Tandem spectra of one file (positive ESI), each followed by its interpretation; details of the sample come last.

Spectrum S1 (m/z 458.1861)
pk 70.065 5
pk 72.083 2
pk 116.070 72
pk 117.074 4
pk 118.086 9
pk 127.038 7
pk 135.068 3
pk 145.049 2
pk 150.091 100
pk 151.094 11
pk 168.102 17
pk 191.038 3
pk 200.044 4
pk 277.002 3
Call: Small ions: 150.091 C9H12NO+, 118.086 C5H12NO2+, 116.070 C5H10NO2+. Eluted at 19 s.

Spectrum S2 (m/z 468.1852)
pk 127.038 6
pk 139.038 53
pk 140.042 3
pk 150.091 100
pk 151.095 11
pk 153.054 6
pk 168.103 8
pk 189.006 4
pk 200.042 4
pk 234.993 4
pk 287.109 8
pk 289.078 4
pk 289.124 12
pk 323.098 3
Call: Small ions: 153.054 C8H9O3+, 150.091 C9H12NO+, 139.038 C7H7O3+. Eluted at 32 s.

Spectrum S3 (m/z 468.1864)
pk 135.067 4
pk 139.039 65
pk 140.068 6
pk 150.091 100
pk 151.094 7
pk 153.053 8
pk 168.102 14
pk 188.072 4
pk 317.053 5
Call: Small ions: 168.102 C9H14NO2+, 150.091 C9H12NO+, 139.039 C7H7O3+. Eluted at 90 s.

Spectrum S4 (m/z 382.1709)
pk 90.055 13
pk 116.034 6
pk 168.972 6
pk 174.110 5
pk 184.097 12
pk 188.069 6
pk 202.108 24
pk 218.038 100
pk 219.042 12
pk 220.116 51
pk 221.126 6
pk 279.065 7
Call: Mass differences fit C6H12O6 to 202.108. Small ions: 116.034 C4H6NO3+, 90.055 C3H8NO2+. Eluted at 96 s.

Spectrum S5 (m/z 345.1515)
pk 93.035 4
pk 125.059 12 C7H9O2+
pk 151.039 8 C8H7O3+
pk 163.040 6 C9H7O3+
pk 165.087 6
pk 169.049 23 C8H9O4+
pk 203.052 4 C6H12NaO6+
pk 273.090 9
pk 327.147 4
pk 343.134 5
pk 345.150 100 C14H26NaO8+ (precursor)
Call: Tentative composition C14H26NaO8+. Eluted at 113 s.

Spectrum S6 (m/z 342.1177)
pk 135.070 18
pk 147.045 44 C9H7O2+
pk 148.076 31 C9H10NO+
pk 149.084 72 C9H11NO+•
pk 150.091 100 C9H12NO+
pk 163.038 19 C9H7O3+
pk 165.086 27
pk 176.071 18 C10H10NO2+
pk 183.096 18
pk 203.056 32
pk 206.079 18
pk 234.072 27
pk 278.101 17 C14H16NO5+ (CH2O2 + H2O lost)
pk 327.140 21
Call: Tentative composition C15H20NO8+. Eluted at 119 s.
Structure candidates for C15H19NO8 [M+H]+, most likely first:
  CN(CC(O)c1cccc(O)c1)C(=O)CC(O)(CC(=O)O)C(=O)O, p=0.13
  CN(CC(O)c1cccc(O)c1)C(=O)C(O)(CC(=O)O)CC(=O)O, p=0.05
  none of these, p=0.82

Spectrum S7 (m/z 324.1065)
pk 121.028 12 C7H5O2+
pk 121.065 13 C8H9O+
pk 124.040 9 C6H6NO2+
pk 133.061 7
pk 142.050 12 C6H8NO3+
pk 147.044 7 C9H7O2+
pk 149.061 9
pk 149.085 6
pk 154.052 11
pk 190.086 16 C11H12NO2+
pk 218.083 9
pk 236.091 100 C12H14NO4+ (C3H4O3 lost)
pk 237.096 13
pk 290.098 10
Call: Tentative composition C15H18NO7+. This scan alone may not settle the call. Eluted at 126 s.

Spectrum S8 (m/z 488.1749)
pk 177.054 3
pk 190.086 8 C11H12NO2+
pk 206.083 4
pk 218.082 6
pk 236.091 100 C12H14NO4+
pk 237.096 18
pk 248.092 3
pk 262.105 4
pk 272.088 6
pk 290.101 38 C15H16NO5+
pk 291.103 8
pk 308.114 29
pk 309.115 9
Call: Likely formula C21H29NO12 ([M+H]+, ion C21H30NO12+). Eluted at 136 s.

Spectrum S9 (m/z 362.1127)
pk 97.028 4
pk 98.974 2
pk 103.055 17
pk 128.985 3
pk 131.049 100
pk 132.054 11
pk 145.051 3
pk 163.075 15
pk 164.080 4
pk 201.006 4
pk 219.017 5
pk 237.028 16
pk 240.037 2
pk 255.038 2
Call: Formula candidates: C16H22NNaO5P+, score 0.09. Eluted at 155 s.

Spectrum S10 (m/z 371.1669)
pk 97.028 7 C5H5O2+
pk 119.050 9
pk 145.028 22 C9H5O2+
pk 147.044 17 C9H7O2+
pk 153.129 5
pk 161.023 7 C9H5O3+
pk 177.054 43 C10H9O3+
pk 178.060 5
pk 193.050 9
pk 193.119 13 C10H18NaO2+
pk 195.135 5 C10H20NaO2+
pk 201.036 11 C6H10NaO6+
pk 203.052 30 C6H12NaO6+
pk 371.168 100 C16H28NaO8+ (precursor)
Call: Tentative composition C16H28NaO8+. Eluted at 180 s.

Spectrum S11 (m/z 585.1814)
pk 107.049 72 C7H7O+
pk 108.053 8
pk 122.024 6
pk 127.039 100 C6H7O3+
pk 128.042 9
pk 133.102 9
pk 145.049 10 C6H9O4+
pk 151.038 14 C8H7O3+
pk 151.112 8 C10H15O+
pk 153.054 12 C8H9O3+
pk 169.051 10
pk 235.059 9
pk 279.087 18 C14H15O6+
pk 297.093 7
Call: Likely formula C26H32O15 ([M+H]+, ion C26H33O15+). Eluted at 180 s.

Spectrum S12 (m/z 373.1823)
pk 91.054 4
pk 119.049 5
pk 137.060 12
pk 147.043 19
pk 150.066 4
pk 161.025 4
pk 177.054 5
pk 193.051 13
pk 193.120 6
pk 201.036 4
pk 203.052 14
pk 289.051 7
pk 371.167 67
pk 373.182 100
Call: Tentative composition C16H30NaO8+. This spectrum alone may not be enough to confirm it. Eluted at 181 s.

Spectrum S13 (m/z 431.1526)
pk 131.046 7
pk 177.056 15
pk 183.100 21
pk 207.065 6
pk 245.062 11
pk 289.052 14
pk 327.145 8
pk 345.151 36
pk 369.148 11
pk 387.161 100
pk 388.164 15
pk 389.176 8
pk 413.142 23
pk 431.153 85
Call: Mass differences fit H2O to 413.142, C3H2O3 to 345.151. Eluted at 181 s.

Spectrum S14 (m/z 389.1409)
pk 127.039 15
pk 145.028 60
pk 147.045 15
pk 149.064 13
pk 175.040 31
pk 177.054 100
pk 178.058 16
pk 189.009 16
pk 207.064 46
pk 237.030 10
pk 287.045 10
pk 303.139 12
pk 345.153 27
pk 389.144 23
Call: Small ions: 127.039 C6H7O3+. Eluted at 184 s.

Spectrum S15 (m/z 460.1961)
pk 154.050 38 C7H8NO3+
pk 167.106 20 C10H15O2+
pk 169.122 21 C10H17O2+
pk 171.080 10 C12H11O+
pk 197.096 6 C14H13O+
pk 200.093 5
pk 210.076 51 C10H12NO4+
pk 211.078 6
pk 228.086 92 C10H14NO5+
pk 229.089 11
pk 415.193 10
pk 442.187 100 C24H28NO7+ (H2O lost)
pk 443.188 27
pk 460.196 58 C24H30NO8+ (precursor)
Call: Tentative composition C24H30NO8+. Eluted at 200 s.

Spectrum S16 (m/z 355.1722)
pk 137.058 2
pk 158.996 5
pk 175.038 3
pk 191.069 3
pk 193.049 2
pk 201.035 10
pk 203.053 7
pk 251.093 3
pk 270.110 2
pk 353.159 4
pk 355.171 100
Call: Tentative composition C16H28NaO7+. Eluted at 205 s.

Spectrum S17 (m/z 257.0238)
pk 69.046 52
pk 98.976 11 C2H5Cl2+
pk 125.015 100 C7H6Cl+
pk 127.012 25
pk 136.007 40 C8H5Cl+•
pk 139.005 9 C6H4ClN2+
pk 146.977 10 C6H5Cl2+
pk 153.010 25 C8H6ClO+
pk 154.016 9
pk 163.004 10
pk 170.976 63 C8H5Cl2+ (C3H6N2O lost)
pk 172.973 27
pk 188.988 13 C8H7Cl2O+ (C3H4N2 lost)
pk 257.024 67 C11H11Cl2N2O+ (precursor)
Call: [M+H]+ of C11H10Cl2N2O; best candidate, uncertain: 1-(2,4-dichlorophenyl)-2-imidazol-1-ylethanol, OC(Cn1ccnc1)c1ccc(Cl)cc1Cl. Likely class: Benzene and substituted derivatives. Eluted at 213 s.
Structure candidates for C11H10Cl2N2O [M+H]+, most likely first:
  1-(2,4-dichlorophenyl)-2-imidazol-1-ylethanol, OC(Cn1ccnc1)c1ccc(Cl)cc1Cl, p=0.67
  none of these, p=0.33

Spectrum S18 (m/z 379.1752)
pk 129.070 35 C10H9+
pk 145.064 27 C10H9O+
pk 155.085 19 C12H11+
pk 157.065 88 C11H9O+
pk 158.070 36
pk 169.102 14 C13H13+
pk 171.081 29 C12H11O+
pk 171.116 22 C13H15+
pk 179.085 18 C14H11+
pk 182.072 22 C13H10O+•
pk 184.086 41
pk 197.096 25 C14H13O+
pk 199.111 100 C14H15O+
pk 215.107 16 C14H15O2+
Call: Likely formula C20H26O7 ([M+H]+, ion C20H27O7+). Eluted at 214 s.
Structure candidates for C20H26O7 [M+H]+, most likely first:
  CC#CC#CC#CC=CCC(CCCO)OC1OC(CO)C(O)C(O)C1O, p=0.07
  CC1(C)C=Cc2cc(C=CCOC3OC(CO)C(O)C(O)C3O)ccc2O1 (in silico), p=0.04
  none of these, p=0.89

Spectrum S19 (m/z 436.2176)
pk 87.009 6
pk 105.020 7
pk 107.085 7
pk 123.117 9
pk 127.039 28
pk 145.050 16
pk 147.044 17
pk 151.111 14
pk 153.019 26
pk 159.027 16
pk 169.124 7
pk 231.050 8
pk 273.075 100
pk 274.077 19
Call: Small ions: 151.111 C10H15O+, 145.050 C7H5N4+, 127.039 C6H7O3+, 123.117 C9H15+, 107.085 C8H11+. Eluted at 220 s.

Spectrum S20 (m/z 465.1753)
pk 129.069 38 C10H9+
pk 135.116 20 C10H15+
pk 145.028 17 C9H5O2+
pk 145.063 16
pk 153.127 18 C10H17O+
pk 155.143 37 C10H19O+
pk 157.065 88 C11H9O+
pk 171.080 26 C12H11O+
pk 171.116 25 C13H15+
pk 177.055 82 C10H9O3+
pk 184.087 30 C13H12O+•
pk 199.112 100 C14H15O+
pk 200.115 17
pk 343.083 16
Call: Tentative composition C23H29O10+. Eluted at 225 s.

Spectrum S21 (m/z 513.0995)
pk 95.012 14
pk 105.070 13 C8H9+
pk 133.066 15 C9H9O+
pk 161.060 100 C10H9O2+
pk 166.050 16
pk 175.075 19 C11H11O2+
pk 177.055 37 C10H9O3+
pk 187.074 23 C12H11O2+
pk 205.049 41 C11H9O4+
pk 215.105 17 C12H16NaO2+
pk 321.185 23
pk 367.191 20
pk 369.203 15
pk 469.221 38
Call: Tentative composition C23H22NaO12+. Eluted at 235 s.

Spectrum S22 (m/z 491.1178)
pk 117.033 4
pk 121.101 4
pk 145.027 28
pk 146.032 3
pk 149.061 2
pk 177.054 100 C10H9O3+
pk 178.056 9
pk 179.062 2
pk 331.082 16 C17H15O7+
pk 332.081 3
Call: Likely formula C23H22O12 ([M+H]+, ion C23H23O12+). Likely class: Cinnamic acids and derivatives. Eluted at 235 s.

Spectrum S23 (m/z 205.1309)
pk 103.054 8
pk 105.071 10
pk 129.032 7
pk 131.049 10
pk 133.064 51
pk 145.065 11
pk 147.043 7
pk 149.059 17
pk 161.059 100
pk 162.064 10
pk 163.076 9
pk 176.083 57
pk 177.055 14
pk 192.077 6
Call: Unknown. Eluted at 238 s.

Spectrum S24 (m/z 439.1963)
pk 105.069 10 C8H9+
pk 127.040 10
pk 133.101 100 C10H13+
pk 134.106 18
pk 135.081 11
pk 137.096 86 C9H13O+
pk 138.098 10
pk 145.049 11 C6H9O4+
pk 149.130 15
pk 191.143 39 C13H19O+
pk 289.050 10
pk 355.172 26
pk 397.181 76
pk 398.187 17
Call: Tentative composition C22H31O9+. This ion alone may not settle the call. Eluted at 241 s.

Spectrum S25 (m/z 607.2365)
pk 85.030 4
pk 127.037 4
pk 133.088 4
pk 153.018 14 C7H5O4+
pk 175.039 23 C10H7O3+
pk 177.053 12
pk 207.065 100 C11H11O4+
pk 208.069 15
pk 225.076 3
pk 303.086 37 C16H15O6+
pk 304.089 5
pk 333.067 4
pk 351.104 5
pk 369.116 10 C17H21O9+
Call: Likely formula C30H38O13 ([M+H]+, ion C30H39O13+). Eluted at 247 s.

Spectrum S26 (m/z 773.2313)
pk 83.050 2
pk 111.044 3
pk 129.053 3
pk 153.020 4
pk 163.039 100 C9H7O3+
pk 164.042 8
pk 177.055 3
pk 229.084 5
pk 273.076 4 C15H13O5+
pk 291.084 4
pk 303.086 14 C16H15O6+
pk 304.089 4
pk 309.096 57 C15H17O7+
pk 310.101 10
Call: Tentatively COc1ccc(C2CC(=O)c3c(O)cc(OC4OC(COC5OC(C)C(O)C(O)C5O)C(O)C(OC(=O)C=Cc5ccc(O)c(O)c5)C4O)cc3O2)cc1O or a related isomer (C37H40O18, [M+H]+). Eluted at 257 s.

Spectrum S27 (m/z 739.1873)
pk 145.028 11 C9H5O2+
pk 177.054 100 C10H9O3+
pk 178.058 14
Call: Tentative composition C36H35O17+. Eluted at 274 s.

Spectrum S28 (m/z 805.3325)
pk 204.064 17 C9H8N4O2+•
pk 325.117 12 C18H17N2O4+
pk 357.141 21 C14H21N4O7+
pk 446.171 11 C25H24N3O5+
pk 458.172 39
pk 459.174 15
pk 490.197 16 C27H28N3O6+
pk 611.251 100
pk 612.250 31
pk 613.253 11
pk 643.278 31 C40H39N2O6+
pk 773.305 30
pk 774.308 21 C40H46N4O12+•
pk 805.325 14 C41H49N4O13+ (precursor)
Call: Tentatively Ep-PxB-5, C=CC1=C(C)C(=Cc2[nH]c(C3c4[nH]c(Cc5[nH]c(C=O)c(C)c5CCOC5OC(CO)C(O)C(O)C5O)c(C)c4C(=O)C3C(=O)OC)c(CCC(=O)O)c2C)NC1=O or a related isomer (C41H48N4O13, [M+H]+). Likely class: Tetrapyrroles and derivatives. Eluted at 282 s.
Structure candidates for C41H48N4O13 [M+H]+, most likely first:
  Ep-PxB-5, C=CC1=C(C)C(=Cc2[nH]c(C3c4[nH]c(Cc5[nH]c(C=O)c(C)c5CCOC5OC(CO)C(O)C(O)C5O)c(C)c4C(=O)C3C(=O)OC)c(CCC(=O)O)c2C)NC1=O, p=0.58
  C=CC1=C(C)C(=Cc2[nH]c(C3c4[nH]c(Cc5[nH]c(C=O)c(C)c5CCO)c(C)c4C(=O)C3C(=O)OC)c(CCC(=O)OC3OC(CO)C(O)C(O)C3O)c2C)NC1=O (in silico), p=0.03
  none of these, p=0.39

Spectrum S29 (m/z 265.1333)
pk 105.034 17 C7H5O+ benzoyl
pk 117.070 5 C9H9+
pk 143.073 5
pk 144.081 100 C10H10N+ (piece *CCc1c[nH]c2ccccc12)
pk 145.084 11
Call: [M+H]+ of C17H16N2O, probably N-[2-(1H-indol-3-yl)ethyl]benzamide, O=C(NCCc1c[nH]c2ccccc12)c1ccccc1. Likely class: Indoles and derivatives. Eluted at 308 s.
Structure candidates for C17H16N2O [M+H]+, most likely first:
  N-[2-(1H-indol-3-yl)ethyl]benzamide, O=C(NCCc1c[nH]c2ccccc12)c1ccccc1, p=0.73
  none of these, p=0.27

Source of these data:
Source given for the study: food metagenome
Acquired on: maXis
Preparation in this study: Foods extracted in ethanol; C18 reversed-phase UHPLC on a Bruker maXis Impact, positive polarity LC-MS/MS.
Material: food
Method: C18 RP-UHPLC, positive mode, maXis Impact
Dose: 10x dilution
Extract: ethanol
Data set: FOOD Project - Plate 1
